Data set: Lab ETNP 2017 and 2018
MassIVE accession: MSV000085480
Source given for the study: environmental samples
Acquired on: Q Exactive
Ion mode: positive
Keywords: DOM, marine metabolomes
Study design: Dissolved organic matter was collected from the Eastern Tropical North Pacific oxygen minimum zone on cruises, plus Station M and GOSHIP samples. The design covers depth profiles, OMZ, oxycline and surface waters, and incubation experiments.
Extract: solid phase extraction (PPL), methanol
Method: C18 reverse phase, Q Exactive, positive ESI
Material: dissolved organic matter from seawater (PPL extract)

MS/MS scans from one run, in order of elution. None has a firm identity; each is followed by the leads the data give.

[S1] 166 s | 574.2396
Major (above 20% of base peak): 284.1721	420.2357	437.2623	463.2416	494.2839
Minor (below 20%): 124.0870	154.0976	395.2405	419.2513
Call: Neutral losses: SO3 to 494.2839. Best ion formula, uncertain: C21H36N9O8S+.

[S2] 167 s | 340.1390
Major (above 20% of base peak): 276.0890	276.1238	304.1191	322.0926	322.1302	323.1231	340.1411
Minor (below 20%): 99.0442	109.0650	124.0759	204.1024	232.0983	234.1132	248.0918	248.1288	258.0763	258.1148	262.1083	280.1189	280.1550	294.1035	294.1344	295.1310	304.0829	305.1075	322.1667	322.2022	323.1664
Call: Neutral losses: 2 H2O to 304.1191, CH2O2 to 294.1344, C2H4O2 to 280.1189, CH2O2 + H2O to 276.1238. Best ion formula, uncertain: C16H22NO7+.

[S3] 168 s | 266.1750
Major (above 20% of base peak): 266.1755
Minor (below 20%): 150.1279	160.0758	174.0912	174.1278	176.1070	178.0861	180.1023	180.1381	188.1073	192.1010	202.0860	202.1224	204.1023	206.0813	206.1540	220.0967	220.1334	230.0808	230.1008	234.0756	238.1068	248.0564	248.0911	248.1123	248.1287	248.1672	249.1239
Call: Neutral losses: C2H6O to 220.1334, C2H4O2 to 206.1540. Best ion formula, uncertain: C15H24NO3+.

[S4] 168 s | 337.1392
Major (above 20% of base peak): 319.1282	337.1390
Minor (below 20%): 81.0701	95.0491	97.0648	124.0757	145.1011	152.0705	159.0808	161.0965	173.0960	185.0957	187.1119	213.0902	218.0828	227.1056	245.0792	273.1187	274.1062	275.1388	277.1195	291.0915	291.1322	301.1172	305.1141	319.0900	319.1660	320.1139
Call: Neutral losses: NH3 to 320.1139, H2O to 319.1282, 2 H2O to 301.1172. Best ion formula, uncertain: C16H21N2O6+.

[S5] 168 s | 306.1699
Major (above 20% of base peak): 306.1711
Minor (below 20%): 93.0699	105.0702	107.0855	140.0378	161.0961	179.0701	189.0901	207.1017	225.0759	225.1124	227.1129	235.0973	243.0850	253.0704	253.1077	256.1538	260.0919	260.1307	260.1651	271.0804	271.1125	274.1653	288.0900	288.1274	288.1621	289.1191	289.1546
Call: Neutral losses: CH2O2 to 260.1651. Best ion formula, uncertain: C17H24NO4+.

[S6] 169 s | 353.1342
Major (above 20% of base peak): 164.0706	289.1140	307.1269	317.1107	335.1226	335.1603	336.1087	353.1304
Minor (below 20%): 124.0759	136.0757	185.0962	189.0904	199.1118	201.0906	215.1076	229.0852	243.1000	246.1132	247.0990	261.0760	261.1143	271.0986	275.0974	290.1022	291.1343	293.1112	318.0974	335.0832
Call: Neutral losses: NH3 to 336.1087, H2O + NH3 to 318.0974. Fragments with one fitting formula: 136.0757 C8H10NO+, 124.0759 C7H10NO+.

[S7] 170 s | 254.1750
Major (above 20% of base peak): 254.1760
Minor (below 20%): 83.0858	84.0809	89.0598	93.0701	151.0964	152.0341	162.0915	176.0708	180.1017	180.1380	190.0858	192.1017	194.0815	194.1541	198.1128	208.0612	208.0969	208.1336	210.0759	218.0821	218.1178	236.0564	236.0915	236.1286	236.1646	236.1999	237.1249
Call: Neutral losses: H2O to 236.1646, C2H6O to 208.1336, C4H8 to 198.1128, C2H4O2 to 194.1541. Best ion formula, uncertain: C14H24NO3+.

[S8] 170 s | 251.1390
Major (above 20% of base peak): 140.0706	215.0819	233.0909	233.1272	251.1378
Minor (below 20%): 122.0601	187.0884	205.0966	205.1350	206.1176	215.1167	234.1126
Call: Neutral losses: NH3 to 234.1126. C13H19N2O3+; most likely C13H18N2O3 as [M+H]+. No structure assigned.

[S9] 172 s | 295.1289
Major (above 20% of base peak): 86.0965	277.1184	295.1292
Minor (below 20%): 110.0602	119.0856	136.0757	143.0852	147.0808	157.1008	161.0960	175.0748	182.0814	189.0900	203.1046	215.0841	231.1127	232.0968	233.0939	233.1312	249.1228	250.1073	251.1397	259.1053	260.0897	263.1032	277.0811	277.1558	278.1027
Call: Neutral losses: H2O to 277.1184, CH4O to 263.1032, CH2O2 to 249.1228, CH2O2 + H2O to 231.1127. C14H19N2O5+; most likely C14H18N2O5 as [M+H]+. No structure assigned.

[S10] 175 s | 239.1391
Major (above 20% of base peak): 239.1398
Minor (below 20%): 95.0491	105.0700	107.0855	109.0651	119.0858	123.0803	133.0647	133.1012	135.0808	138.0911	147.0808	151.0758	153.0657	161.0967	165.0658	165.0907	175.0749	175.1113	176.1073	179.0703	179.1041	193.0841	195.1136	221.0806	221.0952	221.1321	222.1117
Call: Neutral losses: NH3 to 222.1117. Best ion formula, uncertain: C12H19N2O3+.

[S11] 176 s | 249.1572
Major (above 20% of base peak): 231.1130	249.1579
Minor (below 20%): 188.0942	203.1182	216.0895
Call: Composition C12H22N2NaO2+; not identified further. Another ion of the same compound would help confirm this. Much of the strong signal is not assigned to this ion.

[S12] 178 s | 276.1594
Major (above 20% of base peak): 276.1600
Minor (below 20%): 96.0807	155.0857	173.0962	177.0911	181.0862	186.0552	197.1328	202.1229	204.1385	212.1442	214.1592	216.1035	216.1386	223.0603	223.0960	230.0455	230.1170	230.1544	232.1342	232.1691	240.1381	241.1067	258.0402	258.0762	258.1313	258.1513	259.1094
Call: Neutral losses: 2 H2O to 240.1381, CO2 to 232.1691, CH2O2 to 230.1544, C2H4O2 to 216.1386. Best ion formula, uncertain: C16H22NO3+.

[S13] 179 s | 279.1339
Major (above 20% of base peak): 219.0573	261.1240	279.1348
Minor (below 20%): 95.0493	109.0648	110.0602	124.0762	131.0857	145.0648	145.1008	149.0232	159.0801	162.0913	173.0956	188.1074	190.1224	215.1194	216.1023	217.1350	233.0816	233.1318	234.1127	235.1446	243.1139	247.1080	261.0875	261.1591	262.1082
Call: Neutral losses: NH3 to 262.1082, H2O to 261.1240, 2 H2O to 243.1139. Best ion formula, uncertain: C14H19N2O4+. This scan alone may not settle the call.

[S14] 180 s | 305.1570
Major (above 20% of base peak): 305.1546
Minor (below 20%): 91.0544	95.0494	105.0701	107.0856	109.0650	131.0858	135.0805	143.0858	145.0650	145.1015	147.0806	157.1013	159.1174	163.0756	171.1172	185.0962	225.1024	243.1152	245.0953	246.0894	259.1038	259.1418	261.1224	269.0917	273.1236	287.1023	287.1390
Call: Fragments with one fitting formula: 157.1013 C12H13+, 135.0805 C9H11O+, 131.0858 C10H11+, 105.0701 C8H9+, 95.0494 C6H7O+.

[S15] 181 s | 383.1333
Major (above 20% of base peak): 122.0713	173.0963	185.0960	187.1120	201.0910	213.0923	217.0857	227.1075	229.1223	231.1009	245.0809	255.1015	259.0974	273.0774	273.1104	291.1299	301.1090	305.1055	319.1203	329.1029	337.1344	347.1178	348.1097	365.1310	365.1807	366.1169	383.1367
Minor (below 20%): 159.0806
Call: Neutral losses: 3 H2O to 329.1029. Fragments with one fitting formula: 122.0713 C6H8N3+.

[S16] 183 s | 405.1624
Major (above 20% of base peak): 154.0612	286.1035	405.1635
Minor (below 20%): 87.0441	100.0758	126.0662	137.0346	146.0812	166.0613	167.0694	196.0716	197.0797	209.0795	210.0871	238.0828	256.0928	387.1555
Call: Fragments with one fitting formula: 154.0612 C6H8N3O2+, 146.0812 C6H12NO3+, 126.0662 C5H8N3O+, 100.0758 C5H10NO+, 87.0441 C4H7O2+. Tentative formulas, best first: C15H25N4O9+ (97% of fragment height).

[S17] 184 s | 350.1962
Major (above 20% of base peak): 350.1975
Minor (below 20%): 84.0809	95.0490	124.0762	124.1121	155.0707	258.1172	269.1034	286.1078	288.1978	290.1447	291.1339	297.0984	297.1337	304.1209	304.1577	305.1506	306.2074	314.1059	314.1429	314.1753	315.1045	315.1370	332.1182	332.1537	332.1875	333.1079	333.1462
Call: Best ion formula, uncertain: C19H28NO5+.

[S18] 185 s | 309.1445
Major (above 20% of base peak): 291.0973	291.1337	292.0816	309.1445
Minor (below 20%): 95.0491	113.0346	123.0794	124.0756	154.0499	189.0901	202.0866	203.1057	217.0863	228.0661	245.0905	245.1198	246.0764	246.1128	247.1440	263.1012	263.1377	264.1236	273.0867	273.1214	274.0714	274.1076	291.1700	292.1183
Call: Neutral losses: NH3 to 292.1183, H2O to 291.1337. Composition C15H21N2O5+; not identified further. This scan alone may not settle the call.

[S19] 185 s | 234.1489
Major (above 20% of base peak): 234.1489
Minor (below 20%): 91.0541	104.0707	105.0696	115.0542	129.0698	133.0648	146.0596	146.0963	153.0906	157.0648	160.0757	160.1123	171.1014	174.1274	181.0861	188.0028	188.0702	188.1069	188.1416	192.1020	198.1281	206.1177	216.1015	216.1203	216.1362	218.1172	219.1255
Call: Neutral losses: C2H6O to 188.1069, C2H4O2 to 174.1274. Composition C14H20NO2+; not identified further.
